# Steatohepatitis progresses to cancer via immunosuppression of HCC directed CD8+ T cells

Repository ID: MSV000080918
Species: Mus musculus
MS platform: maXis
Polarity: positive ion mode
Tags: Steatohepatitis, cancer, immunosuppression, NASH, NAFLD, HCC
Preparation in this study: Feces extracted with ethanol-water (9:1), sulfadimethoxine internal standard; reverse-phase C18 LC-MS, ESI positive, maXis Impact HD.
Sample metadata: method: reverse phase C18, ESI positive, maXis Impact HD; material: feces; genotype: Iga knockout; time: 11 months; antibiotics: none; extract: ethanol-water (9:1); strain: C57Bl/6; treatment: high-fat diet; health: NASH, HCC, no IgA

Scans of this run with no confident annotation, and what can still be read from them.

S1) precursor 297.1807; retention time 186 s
m/z 297.178: 13 C15H25N2O4+ precursor; 295.106: 4; 278.179: 4; 265.105: 6; 260.772: 4; 183.123: 15; 182.117: 100 C10H16NO2+; 182.078: 6; 155.126: 7; 154.122: 28 C9H16NO+; 115.086: 4 C5H11N2O+; 114.057: 4; 110.067: 4; 89.058: 4
-> Ion C15H25N2O4+, likely [M+H]+ of C15H24N2O4; structure open.

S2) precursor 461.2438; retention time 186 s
m/z 461.245: 32 C20H37N4O6S+ precursor; 459.261: 17; 378.741: 4; 360.192: 5; 337.158: 4 C17H25N2O3S+; 263.143: 8; 230.157: 8; 229.154: 100 C11H21N2O3+; 205.102: 20; 201.123: 4 C9H17N2O3+; 169.137: 4; 157.095: 12; 136.073: 5; 86.093: 4
-> Ion C20H37N4O6S+, likely [M+H]+ of C20H36N4O6S; structure open. Likely class: Carboxylic acids and derivatives.
Candidates for C20H36N4O6S [M+H]+, with the chance of each: CCC(C)C(NC(=O)C1CCCN1C(=O)C(CCSC)NC(=O)C(N)C(C)O)C(=O)O (in silico): 0.08 | CSCCC(NC(=O)C(N)C(C)O)C(=O)N1CCCC1C(=O)NC(CC(C)C)C(=O)O (in silico): 0.03 | other: 0.89

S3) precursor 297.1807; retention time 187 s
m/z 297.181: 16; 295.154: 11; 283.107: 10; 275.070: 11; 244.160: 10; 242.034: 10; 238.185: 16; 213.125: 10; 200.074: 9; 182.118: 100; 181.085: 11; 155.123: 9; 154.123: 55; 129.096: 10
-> Ion C15H25N2O4+, likely [M+H]+ of C15H24N2O4; structure open.

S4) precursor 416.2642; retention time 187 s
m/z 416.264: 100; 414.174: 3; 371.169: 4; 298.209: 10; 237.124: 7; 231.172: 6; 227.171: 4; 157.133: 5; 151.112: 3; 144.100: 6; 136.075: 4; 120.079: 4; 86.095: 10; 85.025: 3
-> Small ions: 157.133 C8H17N2O+, 151.112 C10H15O+, 120.079 C8H10N+. Commonly read as 120.079 (phenylalanine immonium), though other structures fit.

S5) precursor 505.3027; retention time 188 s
m/z 505.298: 18 C26H41N4O6+ precursor; 503.297: 5; 503.222: 6; 367.164: 4; 279.098: 5; 277.153: 4 C15H21N2O3+; 249.154: 4 C9H21N4O4+; 230.159: 5; 229.154: 100 C11H21N2O3+; 213.131: 4; 187.110: 4; 136.075: 12 C8H10NO+; 116.069: 9; 86.093: 5
-> Ion C26H41N4O6+, likely [M+H]+ of C26H40N4O6; structure open. This scan alone may not settle the call.

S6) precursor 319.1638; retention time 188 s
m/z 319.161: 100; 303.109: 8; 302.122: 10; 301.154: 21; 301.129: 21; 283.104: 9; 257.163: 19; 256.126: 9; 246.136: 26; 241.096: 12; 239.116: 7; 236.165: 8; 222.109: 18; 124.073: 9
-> Candidate ion formulas, none certain: C17H23N2O4+ (54% of fragment height). The first would be C17H22N2O4 as [M+H]+. Under C17H23N2O4+: fragment formulas: 301.154 C17H21N2O3+, 257.163 C16H21N2O+, 241.096 C14H13N2O2+, 239.116 C15H15N2O+.

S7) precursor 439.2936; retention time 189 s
m/z 439.292: 100 C22H39N4O5+ precursor; 437.264: 11; 437.202: 15; 331.702: 11; 326.207: 46 C16H28N3O4+; 233.147: 16; 229.158: 75 C16H21O+; 215.141: 12 C13H17N3+•; 215.103: 11 C9H15N2O4+; 183.150: 53; 126.052: 14; 116.070: 36 C5H10NO2+; 114.053: 14; 86.094: 23
-> Ion C22H39N4O5+, likely [M+H]+ of C22H38N4O5; structure open. This scan alone may not settle the call.
Candidates for C22H38N4O5 [M+H]+, with the chance of each: CCC(C)C(N)C(=O)N1CCCC1C(=O)NC(CC(C)C)C(=O)N1CCCC1C(=O)O (in silico): 0.05 | CC(C)CC(N)C(=O)N1CCCC1C(=O)NC(CC(C)C)C(=O)N1CCCC1C(=O)O (in silico): 0.04 | CCC(C)C(NC(=O)C1CCCN1C(=O)C(N)CC(C)C)C(=O)N1CCCC1C(=O)O (in silico): 0.03 | other: 0.88

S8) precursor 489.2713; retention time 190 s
m/z 489.268: 100 C25H37N4O6+ precursor; 486.264: 17; 483.243: 21; 478.752: 17; 333.172: 14 C22H23NO2+•; 213.120: 22; 213.089: 14 C12H11N3O+•; 159.091: 17 C10H11N2+; 136.075: 14 C8H10NO+; 130.062: 26; 120.079: 21; 116.070: 24 C5H10NO2+; 110.067: 16; 86.096: 31 C5H12N+
-> Best ion formula, uncertain: C25H37N4O6+. This spectrum alone may not be enough to confirm it.
Candidates for C25H36N4O6 [M+H]+, with the chance of each: CC(C)CC(N)C(=O)N1CCCC1C(=O)N1CCCC1C(=O)NC(Cc1ccc(O)cc1)C(=O)O (in silico): 0.05 | CCC(C)C(N)C(=O)N1CCCC1C(=O)N1CCCC1C(=O)NC(Cc1ccc(O)cc1)C(=O)O (in silico): 0.05 | other: 0.90

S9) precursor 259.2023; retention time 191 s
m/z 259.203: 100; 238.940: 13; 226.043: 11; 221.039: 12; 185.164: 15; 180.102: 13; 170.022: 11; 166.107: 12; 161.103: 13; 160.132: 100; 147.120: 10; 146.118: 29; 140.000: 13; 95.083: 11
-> Small ions: 146.118 C7H16NO2+.

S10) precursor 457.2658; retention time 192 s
m/z 457.261: 65 C21H37N4O7+ precursor; 455.252: 21; 455.200: 12; 343.207: 9; 342.201: 100 C16H28N3O5+; 263.149: 10; 243.136: 82 C14H17N3O+•; 225.117: 14; 216.144: 9; 215.138: 75 C10H19N2O3+; 129.066: 14 C5H9N2O2+; 120.078: 12; 116.069: 31; 86.094: 16
-> Best ion formula, uncertain: C21H37N4O7+.

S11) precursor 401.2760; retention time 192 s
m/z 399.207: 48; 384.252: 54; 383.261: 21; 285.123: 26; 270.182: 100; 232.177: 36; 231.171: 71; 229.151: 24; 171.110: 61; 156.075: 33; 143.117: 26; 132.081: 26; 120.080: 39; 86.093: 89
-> Composition C19H37N4O5+; not identified further. This scan alone may not settle the call.

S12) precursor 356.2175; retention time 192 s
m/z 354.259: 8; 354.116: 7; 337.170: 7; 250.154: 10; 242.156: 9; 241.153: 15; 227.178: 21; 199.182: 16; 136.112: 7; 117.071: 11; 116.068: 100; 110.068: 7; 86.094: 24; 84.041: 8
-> Best ion formula, uncertain: C17H30N3O5+. This scan alone may not settle the call.

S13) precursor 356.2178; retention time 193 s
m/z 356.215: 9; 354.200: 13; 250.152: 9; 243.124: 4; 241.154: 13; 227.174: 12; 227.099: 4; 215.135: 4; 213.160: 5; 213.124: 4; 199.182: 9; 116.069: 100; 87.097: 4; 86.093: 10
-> Best ion formula, uncertain: C17H30N3O5+. This scan alone may not settle the call.

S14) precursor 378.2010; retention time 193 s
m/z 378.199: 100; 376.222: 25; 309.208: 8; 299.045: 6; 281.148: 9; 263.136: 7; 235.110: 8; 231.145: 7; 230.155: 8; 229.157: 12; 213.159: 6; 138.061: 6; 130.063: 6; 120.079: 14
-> Best ion formula, uncertain: C17H29N3NaO5+. This ion alone may not settle the call.

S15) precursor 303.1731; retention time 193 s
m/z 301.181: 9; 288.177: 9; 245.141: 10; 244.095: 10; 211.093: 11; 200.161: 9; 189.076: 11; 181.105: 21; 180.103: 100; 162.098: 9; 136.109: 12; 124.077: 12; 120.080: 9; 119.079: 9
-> Unknown.

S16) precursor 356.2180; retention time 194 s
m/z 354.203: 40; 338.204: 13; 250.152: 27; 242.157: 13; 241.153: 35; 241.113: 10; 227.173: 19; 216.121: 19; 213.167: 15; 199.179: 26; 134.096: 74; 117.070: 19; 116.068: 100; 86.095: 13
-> Best ion formula, uncertain: C17H30N3O5+. This scan alone may not settle the call.

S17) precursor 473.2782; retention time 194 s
m/z 473.280: 31 C22H41N4O5S+ precursor; 471.270: 5; 379.731: 5; 245.132: 5; 231.165: 5; 230.160: 16; 229.155: 100 C11H21N2O3+; 217.135: 11; 215.139: 4 C10H19N2O3+; 172.113: 7; 130.047: 28; 129.103: 5; 120.079: 9; 116.069: 8
-> Best ion formula, uncertain: C22H41N4O5S+.

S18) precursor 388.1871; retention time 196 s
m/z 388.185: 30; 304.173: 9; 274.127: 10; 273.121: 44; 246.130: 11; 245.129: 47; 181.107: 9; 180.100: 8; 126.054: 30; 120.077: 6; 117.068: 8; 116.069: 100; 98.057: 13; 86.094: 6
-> Composition C20H26N3O5+; not identified further. This scan alone may not settle the call.

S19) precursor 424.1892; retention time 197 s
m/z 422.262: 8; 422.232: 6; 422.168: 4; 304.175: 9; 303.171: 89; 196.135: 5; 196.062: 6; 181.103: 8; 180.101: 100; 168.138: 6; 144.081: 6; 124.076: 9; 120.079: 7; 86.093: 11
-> Small ions: 168.138 C10H18NO+, 144.081 C10H10N+, 124.076 C7H10NO+.

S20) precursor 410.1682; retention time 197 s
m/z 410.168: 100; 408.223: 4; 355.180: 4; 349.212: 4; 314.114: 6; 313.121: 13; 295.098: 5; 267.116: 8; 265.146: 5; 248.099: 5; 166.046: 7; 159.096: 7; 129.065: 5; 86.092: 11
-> Composition C20H25N3NaO5+; not identified further. This ion alone may not settle the call.

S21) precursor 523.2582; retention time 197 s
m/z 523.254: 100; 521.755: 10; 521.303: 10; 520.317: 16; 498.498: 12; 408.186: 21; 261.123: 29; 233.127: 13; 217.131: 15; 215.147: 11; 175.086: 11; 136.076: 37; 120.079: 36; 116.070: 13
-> Small ions: 136.076 C8H10NO+, 116.070 C5H10NO2+. Commonly read as 136.076 (tyrosine immonium), though other structures fit.

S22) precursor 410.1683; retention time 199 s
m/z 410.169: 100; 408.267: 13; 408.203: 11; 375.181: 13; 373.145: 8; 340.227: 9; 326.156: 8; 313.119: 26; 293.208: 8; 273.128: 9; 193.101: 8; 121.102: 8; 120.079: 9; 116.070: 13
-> Best ion formula, uncertain: C20H25N3NaO5+. This ion alone may not settle the call.

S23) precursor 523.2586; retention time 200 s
m/z 523.258: 100 C25H39N4O6S+ precursor; 498.495: 23; 408.194: 44 C20H30N3O4S+; 383.272: 38; 270.177: 35; 263.136: 23; 261.124: 32 C11H21N2O3S+; 245.126: 23 C14H17N2O2+; 233.129: 23 C13H17N2O2+; 217.136: 36 C10H21N2OS+; 136.074: 44 C6H8N4+•; 129.099: 20; 120.079: 25; 86.093: 34
-> Best ion formula, uncertain: C25H39N4O6S+.

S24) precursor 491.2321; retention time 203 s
m/z 491.231: 100 C24H35N4O5S+ precursor; 376.170: 43; 360.191: 15 C19H26N3O4+; 263.134: 18 C9H19N4O5+; 245.129: 8; 230.107: 7; 229.100: 31; 217.129: 11 C8H17N4O3+; 201.104: 13; 145.058: 28; 120.079: 24; 116.069: 10; 104.051: 12; 86.092: 8
-> Ion C24H35N4O5S+, likely [M+H]+ of C24H34N4O5S; structure open. Likely class: Polypeptides.
Candidates for C24H34N4O5S [M+H]+, with the chance of each: CSCCC(N)C(=O)N1CCCC1C(=O)NC(Cc1ccccc1)C(=O)N1CCCC1C(=O)O (in silico): 0.22 | other: 0.78

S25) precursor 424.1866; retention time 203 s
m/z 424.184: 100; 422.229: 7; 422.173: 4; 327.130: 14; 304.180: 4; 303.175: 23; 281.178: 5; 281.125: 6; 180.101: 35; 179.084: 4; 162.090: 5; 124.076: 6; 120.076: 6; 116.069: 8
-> Small ions: 124.076 C7H10NO+, 116.069 C5H10NO2+.

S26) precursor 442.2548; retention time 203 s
m/z 442.253: 18 C21H36N3O7+ precursor; 440.292: 16; 440.260: 13; 328.191: 21; 327.191: 100 C16H27N2O5+; 229.156: 21 C14H19N3+•; 229.126: 20; 228.123: 82 C11H18NO4+; 215.137: 49 C10H19N2O3+; 211.143: 25 C11H19N2O2+; 200.128: 53 C10H18NO3+; 120.079: 11; 116.068: 57; 86.094: 25
-> [M+H]+ of C21H35N3O7; a weak lead is COC(=O)CCC(=O)NC(CC(C)C)C(=O)NC(C(=O)N1CCCC1C(=O)O)C(C)C or something close to it. Likely class: Carboxylic acids and derivatives.
Candidates for C21H35N3O7 [M+H]+, with the chance of each: COC(=O)CCC(=O)NC(CC(C)C)C(=O)NC(C(=O)N1CCCC1C(=O)O)C(C)C: 0.11 | CC(C)CC(NC(=O)CCCC(=O)O)C(=O)NC(C(=O)N1CCCC1C(=O)O)C(C)C (in silico): 0.03 | other: 0.86

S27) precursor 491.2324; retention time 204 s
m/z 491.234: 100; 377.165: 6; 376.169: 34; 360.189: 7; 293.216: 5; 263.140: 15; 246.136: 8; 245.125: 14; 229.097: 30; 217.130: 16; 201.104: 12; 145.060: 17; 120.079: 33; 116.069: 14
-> Small ions: 145.060 C5H9N2O3+, 116.069 C5H10NO2+.

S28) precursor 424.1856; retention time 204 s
m/z 424.183: 100 C21H27N3NaO5+ precursor; 422.183: 4; 401.148: 4; 389.269: 4; 371.252: 4; 353.248: 4; 327.133: 22 C18H19N2O4+ (loss of C3H8NNaO); 303.167: 5 C15H24N2NaO3+; 281.123: 10; 218.093: 6 C14H13NNa+; 181.062: 10 C11H10NaO+; 180.101: 12 C10H14NO2+; 180.062: 7; 116.068: 15
-> Best ion formula, uncertain: C21H27N3NaO5+. This ion alone may not settle the call.

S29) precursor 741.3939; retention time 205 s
m/z 741.394: 100 C36H53N8O9+ precursor; 558.276: 9; 557.274: 22; 555.289: 17; 465.243: 9 C21H33N6O6+; 464.236: 25; 371.173: 26; 353.161: 11 C19H21N4O3+; 284.139: 20 C16H18N3O2+; 274.133: 13; 256.143: 24 C15H18N3O+; 187.109: 8 C11H13N3+•; 133.083: 11; 125.066: 8
-> Ion C36H53N8O9+, likely [M+H]+ of C36H52N8O9; structure open. Likely class: Polypeptides. This scan alone may not settle the call.
